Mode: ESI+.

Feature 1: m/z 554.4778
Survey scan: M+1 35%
436.4107:24 311.2581:100[C19H35O3+] 283.2263:81 249.0848:20 219.2113:19[C16H27+] 191.1808:26[C14H23+] 178.0697:23 149.8204:21 135.1179:21[C10H15+] 121.1018:27[C9H13+] 111.0812:22[C7H11O+] 109.1015:25[C8H13+] 95.0862:22[C7H11+] 83.0861:25[C6H11+] 81.0710:23[C6H9+] 69.0707:24[C5H9+] 57.0707:25[C4H9+]
Call: Tentative composition C33H64NO5+. Retention time: 33.2 min. Collision energy 30.

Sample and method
Study organism: Reticulitermes speratus
Instrument: Q Exactive
This injection: tissue: Queen food; organism: Reticulitermes speratus; isolate: QF_MT552
